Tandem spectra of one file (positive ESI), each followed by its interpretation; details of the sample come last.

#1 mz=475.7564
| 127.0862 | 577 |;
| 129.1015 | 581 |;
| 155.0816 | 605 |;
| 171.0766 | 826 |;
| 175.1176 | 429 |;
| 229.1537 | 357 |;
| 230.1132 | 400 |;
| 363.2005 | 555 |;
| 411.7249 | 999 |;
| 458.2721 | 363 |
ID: No confident formula. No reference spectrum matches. RT 225 s.

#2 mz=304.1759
| 98.0604 | 80 | = C5H8NO+;
| 120.0802 | 80 | = C8H10N+;
| 172.1117 | 59 | = C12H14N+;
| 175.0858 | 105 | = C10H11N2O+;
| 200.1064 | 158 | = C13H14NO+;
| 217.1328 | 487 | = C13H17N2O+;
| 245.1277 | 999 | = C14H17N2O2+;
| 246.1311 | 176 |;
| 287.1497 | 63 | = C15H19N4O2+;
| 304.1758 | 208 | = precursor
ID: Likely N=C(N)NCCCC1NC(=O)C(Cc2ccccc2)NC1=O or a close isomer (C15H21N5O2, [M+H]+). Class: Carboxylic acids and derivatives. RT 205 s.
Chance of each structure for C15H21N5O2 [M+H]+: N=C(N)NCCCC1NC(=O)C(Cc2ccccc2)NC1=O, p=0.75; other, p=0.25

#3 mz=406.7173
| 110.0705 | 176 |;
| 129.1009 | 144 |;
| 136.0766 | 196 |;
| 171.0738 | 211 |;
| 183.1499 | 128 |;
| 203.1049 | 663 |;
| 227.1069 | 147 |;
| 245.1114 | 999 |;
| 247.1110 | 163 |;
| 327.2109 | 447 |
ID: By mass alone: 110.0705 C5H8N3+. No confident formula. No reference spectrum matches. RT 196 s.

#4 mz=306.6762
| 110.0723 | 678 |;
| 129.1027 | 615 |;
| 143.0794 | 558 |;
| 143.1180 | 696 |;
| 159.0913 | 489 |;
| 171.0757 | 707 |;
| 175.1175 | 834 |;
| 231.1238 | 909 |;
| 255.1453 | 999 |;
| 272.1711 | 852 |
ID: No confident formula. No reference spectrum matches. RT 194 s.

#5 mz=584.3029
| 127.0863 | 985 | = C6H11N2O+;
| 155.0810 | 999 | = C7H11N2O2+;
| 171.0756 | 409 | = C7H11N2O3+;
| 244.1294 | 363 |;
| 325.1501 | 429 | = C14H21N4O5+;
| 410.2382 | 360 |;
| 430.2286 | 421 | = C18H32N5O7+;
| 438.2339 | 523 | = C20H32N5O6+;
| 527.2827 | 313 | = C23H39N6O8+;
| 584.3030 | 453 | = precursor
ID: Ion C25H42N7O9+, likely [M+H]+ of C25H41N7O9; structure open. RT 222 s.

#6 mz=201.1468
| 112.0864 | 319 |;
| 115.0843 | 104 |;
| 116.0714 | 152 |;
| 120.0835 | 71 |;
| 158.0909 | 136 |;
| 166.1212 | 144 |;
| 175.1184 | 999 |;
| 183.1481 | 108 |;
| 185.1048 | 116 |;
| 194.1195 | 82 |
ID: By mass alone: 158.0909 C6H12N3O2+. No confident formula. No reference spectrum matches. RT 237 s.

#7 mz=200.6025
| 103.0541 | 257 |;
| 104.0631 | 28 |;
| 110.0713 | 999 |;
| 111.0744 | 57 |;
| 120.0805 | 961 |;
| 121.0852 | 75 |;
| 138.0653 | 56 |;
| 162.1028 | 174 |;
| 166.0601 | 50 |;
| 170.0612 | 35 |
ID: No confident formula. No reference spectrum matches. RT 204 s.

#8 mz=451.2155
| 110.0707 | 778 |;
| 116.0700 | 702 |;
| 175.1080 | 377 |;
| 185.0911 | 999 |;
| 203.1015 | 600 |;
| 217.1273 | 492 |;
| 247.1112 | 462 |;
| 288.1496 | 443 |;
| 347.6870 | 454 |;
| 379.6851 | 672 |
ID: By mass alone: 116.0700 C5H10NO2+. No confident formula. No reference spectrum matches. RT 227 s.

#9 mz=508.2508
| 110.0708 | 999 | = C5H8N3+;
| 129.1019 | 127 | = C6H13N2O+;
| 169.0968 | 105 | = C8H13N2O2+;
| 185.0912 | 92 | = C8H13N2O3+;
| 207.1131 | 98 | = C11H15N2O2+;
| 209.1004 | 167 | = C8H17O6+;
| 227.1133 | 633 | = C9H15N4O3+;
| 391.2075 | 295 | = C18H27N6O4+;
| 419.2017 | 168 | = C19H27N6O5+;
| 508.2513 | 406 | = precursor
ID: Best ion formula, uncertain: C22H34N7O7+. This scan alone may not settle the call. RT 231 s.

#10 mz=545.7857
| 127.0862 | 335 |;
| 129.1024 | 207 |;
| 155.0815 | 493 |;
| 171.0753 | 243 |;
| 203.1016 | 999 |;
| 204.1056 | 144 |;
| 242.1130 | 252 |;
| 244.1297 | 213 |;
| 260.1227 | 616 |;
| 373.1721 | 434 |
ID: By mass alone: 171.0753 C7H11N2O3+, 129.1024 C6H13N2O+. No confident formula. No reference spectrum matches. RT 221 s.

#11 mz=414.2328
| 127.0858 | 273 | = C6H11N2O+;
| 130.0481 | 275 |;
| 147.0752 | 499 | = C5H11N2O3+;
| 155.0818 | 999 | = C7H11N2O2+;
| 156.0848 | 136 |;
| 244.1272 | 229 | = C10H18N3O4+;
| 260.1652 | 165 |;
| 268.1668 | 188 |;
| 286.1470 | 266 |;
| 414.2311 | 116 | = precursor
ID: [M+H]+ of C18H31N5O6; a weak lead is CC(C)CC(NC(=O)CNC(=O)C1CCCN1)C(=O)NC(CCC(N)=O)C(=O)O or something close to it. Class: Polypeptides. RT 190 s.
Chance of each structure for C18H31N5O6 [M+H]+: CC(C)CC(NC(=O)CNC(=O)C1CCCN1)C(=O)NC(CCC(N)=O)C(=O)O, p=0.19; CCC(C)C(NC(=O)CNC(=O)C1CCCN1)C(=O)NC(CCC(N)=O)C(=O)O (in silico), p=0.05; other, p=0.76

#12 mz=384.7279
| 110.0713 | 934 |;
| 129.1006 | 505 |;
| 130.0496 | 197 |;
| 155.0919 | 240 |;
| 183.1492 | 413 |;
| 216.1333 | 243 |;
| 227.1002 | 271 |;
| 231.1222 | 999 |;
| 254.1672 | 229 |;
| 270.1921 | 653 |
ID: By mass alone: 130.0496 C5H8NO3+. No confident formula. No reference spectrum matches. RT 189 s.

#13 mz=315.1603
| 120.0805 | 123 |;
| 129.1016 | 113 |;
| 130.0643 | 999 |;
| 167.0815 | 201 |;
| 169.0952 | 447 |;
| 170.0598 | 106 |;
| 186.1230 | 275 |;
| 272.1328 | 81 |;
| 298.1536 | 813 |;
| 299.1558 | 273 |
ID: By mass alone: 130.0643 C9H8N+, 120.0805 C8H10N+. No confident formula. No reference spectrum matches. RT 202 s.

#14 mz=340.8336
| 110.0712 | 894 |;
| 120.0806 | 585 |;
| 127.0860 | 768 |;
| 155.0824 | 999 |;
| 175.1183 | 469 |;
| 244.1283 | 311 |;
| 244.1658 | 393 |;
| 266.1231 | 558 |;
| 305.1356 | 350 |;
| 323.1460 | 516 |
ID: By mass alone: 120.0806 C8H10N+. No confident formula. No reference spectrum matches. RT 202 s.

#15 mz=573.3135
| 155.0808 | 105 | = C7H11N2O2+;
| 169.1077 | 137 | = C7H13N4O+;
| 197.1025 | 161 | = C8H13N4O2+;
| 217.1327 | 124 | = C13H17N2O+;
| 245.1277 | 88 | = C14H17N2O2+;
| 413.2287 | 100 |;
| 428.2128 | 102 |;
| 476.2623 | 113 |;
| 556.2874 | 181 | = C27H38N7O6+;
| 573.3134 | 999 | = precursor
ID: [M+H]+ of C27H40N8O6; a weak lead is NC(N)=NCCCC(N)C(=O)NCC(=O)N1CCCC1C(=O)NC(Cc1ccccc1)C(=O)N1CCCC1C(=O)O or something close to it. Class: Polypeptides. RT 242 s.
Chance of each structure for C27H40N8O6 [M+H]+: NC(N)=NCCCC(N)C(=O)NCC(=O)N1CCCC1C(=O)NC(Cc1ccccc1)C(=O)N1CCCC1C(=O)O, p=0.11; other, p=0.89

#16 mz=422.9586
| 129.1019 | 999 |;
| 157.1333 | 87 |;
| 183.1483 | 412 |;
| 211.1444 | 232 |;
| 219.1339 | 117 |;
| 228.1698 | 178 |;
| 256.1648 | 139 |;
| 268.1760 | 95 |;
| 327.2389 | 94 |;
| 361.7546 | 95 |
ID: By mass alone: 157.1333 C8H17N2O+. No confident formula. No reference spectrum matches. RT 221 s.

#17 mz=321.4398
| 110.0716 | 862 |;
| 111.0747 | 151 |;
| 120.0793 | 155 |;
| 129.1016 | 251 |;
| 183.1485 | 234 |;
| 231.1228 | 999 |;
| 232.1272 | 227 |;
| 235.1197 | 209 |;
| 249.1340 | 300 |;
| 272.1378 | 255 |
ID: No confident formula. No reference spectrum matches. RT 195 s.

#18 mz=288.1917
| 110.0711 | 424 | = C5H8N3+;
| 112.0872 | 170 | = C5H10N3+;
| 116.0691 | 157 | = C5H10NO2+;
| 118.0861 | 287 | = C5H12NO2+;
| 120.0802 | 589 | = C8H10N+;
| 129.1015 | 999 | = C6H13N2O+;
| 143.1176 | 180 | = C7H15N2O+;
| 156.0776 | 175 |;
| 175.1161 | 307 |;
| 229.1533 | 136 | = C11H21N2O3+
ID: Ion C13H26N3O4+, likely [M+H]+ of C13H25N3O4; structure open. This scan alone may not settle the call. RT 237 s.

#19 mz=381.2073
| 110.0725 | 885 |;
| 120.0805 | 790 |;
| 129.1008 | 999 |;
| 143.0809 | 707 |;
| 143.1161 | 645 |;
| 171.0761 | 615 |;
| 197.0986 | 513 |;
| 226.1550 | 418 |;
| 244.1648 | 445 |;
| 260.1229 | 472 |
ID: By mass alone: 143.0809 C6H11N2O2+, 120.0805 C8H10N+. No confident formula. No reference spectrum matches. RT 210 s.

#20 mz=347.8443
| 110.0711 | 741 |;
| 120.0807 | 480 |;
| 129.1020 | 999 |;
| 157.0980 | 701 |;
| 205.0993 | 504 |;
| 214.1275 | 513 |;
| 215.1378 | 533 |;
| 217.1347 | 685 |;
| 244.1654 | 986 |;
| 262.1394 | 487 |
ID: By mass alone: 129.1020 C6H13N2O+, 120.0807 C8H10N+. No confident formula. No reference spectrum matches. RT 195 s.

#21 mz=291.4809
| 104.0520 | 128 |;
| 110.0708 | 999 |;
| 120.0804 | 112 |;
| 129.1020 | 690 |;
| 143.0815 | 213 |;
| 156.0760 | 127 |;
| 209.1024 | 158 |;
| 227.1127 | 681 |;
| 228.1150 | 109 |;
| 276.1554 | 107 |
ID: No confident formula. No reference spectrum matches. RT 209 s.

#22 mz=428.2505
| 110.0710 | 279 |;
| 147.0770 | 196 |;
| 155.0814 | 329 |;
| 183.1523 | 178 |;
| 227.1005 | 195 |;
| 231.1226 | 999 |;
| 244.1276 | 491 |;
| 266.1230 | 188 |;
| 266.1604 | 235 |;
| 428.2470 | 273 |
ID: No confident formula. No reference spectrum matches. RT 196 s.

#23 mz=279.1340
| 110.0726 | 138 |;
| 112.0876 | 113 |;
| 116.0711 | 323 | = C5H10NO2+;
| 119.0495 | 222 | = C8H7O+;
| 120.0795 | 116 | = C8H10N+;
| 129.1024 | 170 | = C6H13N2O+;
| 136.0753 | 999 | = C8H10NO+;
| 137.0801 | 126 |;
| 146.0599 | 97 | = C9H8NO+;
| 175.1146 | 97 |
ID: Ion C14H19N2O4+, likely [M+H]+ of C14H18N2O4; structure open. Class: Carboxylic acids and derivatives. RT 197 s.

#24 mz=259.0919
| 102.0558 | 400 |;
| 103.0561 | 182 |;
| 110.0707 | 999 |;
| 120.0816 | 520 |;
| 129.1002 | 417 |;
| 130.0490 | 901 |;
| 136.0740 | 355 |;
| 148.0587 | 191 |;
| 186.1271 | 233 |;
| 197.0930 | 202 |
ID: Ion formula C10H15N2O6+; adduct and structure open. This scan alone may not settle the call. RT 201 s.

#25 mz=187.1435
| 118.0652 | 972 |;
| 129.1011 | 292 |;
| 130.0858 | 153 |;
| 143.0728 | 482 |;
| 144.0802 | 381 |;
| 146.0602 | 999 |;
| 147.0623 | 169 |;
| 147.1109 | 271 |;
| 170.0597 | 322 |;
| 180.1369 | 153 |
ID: Ion formula C9H19N2O2+; adduct and structure open. This scan alone may not settle the call. Some main peaks are unassigned, so the spectrum may be mixed. RT 236 s.

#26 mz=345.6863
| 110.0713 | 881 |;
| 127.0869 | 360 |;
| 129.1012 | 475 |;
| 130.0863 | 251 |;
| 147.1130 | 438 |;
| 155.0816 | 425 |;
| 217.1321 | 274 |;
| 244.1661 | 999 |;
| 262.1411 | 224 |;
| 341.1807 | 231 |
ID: By mass alone: 130.0863 C6H12NO2+, 127.0869 C6H11N2O+. No confident formula. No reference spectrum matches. RT 199 s.

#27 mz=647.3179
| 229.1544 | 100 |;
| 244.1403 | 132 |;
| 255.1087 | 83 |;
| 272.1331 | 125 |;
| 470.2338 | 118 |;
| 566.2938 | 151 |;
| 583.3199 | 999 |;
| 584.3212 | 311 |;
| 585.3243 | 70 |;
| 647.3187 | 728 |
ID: Best ion formula, uncertain: C26H47N8O9S+. RT 200 s.

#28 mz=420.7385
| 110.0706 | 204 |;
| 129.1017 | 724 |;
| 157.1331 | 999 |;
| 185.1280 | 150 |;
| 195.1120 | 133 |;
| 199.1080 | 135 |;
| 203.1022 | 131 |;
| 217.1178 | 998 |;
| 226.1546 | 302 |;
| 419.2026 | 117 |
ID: No confident formula. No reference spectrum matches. RT 214 s.

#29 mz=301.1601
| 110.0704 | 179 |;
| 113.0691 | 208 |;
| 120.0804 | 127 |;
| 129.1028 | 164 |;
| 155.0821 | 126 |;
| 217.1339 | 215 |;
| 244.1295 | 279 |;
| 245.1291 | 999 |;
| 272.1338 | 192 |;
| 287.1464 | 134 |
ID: By mass alone: 110.0704 C5H8N3+. No confident formula. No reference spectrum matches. RT 202 s.

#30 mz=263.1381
| 103.0546 | 100 | = C8H7+;
| 110.0709 | 257 |;
| 112.0866 | 79 |;
| 120.0802 | 999 | = C8H10N+;
| 121.0832 | 87 |;
| 127.0852 | 105 | = C6H11N2O+;
| 129.1035 | 173 |;
| 136.0740 | 232 |;
| 143.0837 | 76 |;
| 155.0810 | 79 | = C7H11N2O2+
ID: Best ion formula, uncertain: C14H19N2O3+. Class: Carboxylic acids and derivatives. RT 228 s.

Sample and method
Organism or sample type: Staphylococcus aureus
Instrument: maXis
Study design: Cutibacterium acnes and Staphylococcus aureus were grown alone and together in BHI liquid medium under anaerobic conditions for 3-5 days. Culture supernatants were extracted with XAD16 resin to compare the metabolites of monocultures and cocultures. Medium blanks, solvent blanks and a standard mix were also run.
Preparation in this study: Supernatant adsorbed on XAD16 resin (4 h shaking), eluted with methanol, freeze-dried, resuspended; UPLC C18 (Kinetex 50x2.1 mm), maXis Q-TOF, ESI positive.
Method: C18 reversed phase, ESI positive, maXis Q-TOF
Strain: JE2
Medium: BHI liquid medium
Setting: anaerobic culture
Treatment: monoculture
Material: culture supernatant XAD16 extract
Study: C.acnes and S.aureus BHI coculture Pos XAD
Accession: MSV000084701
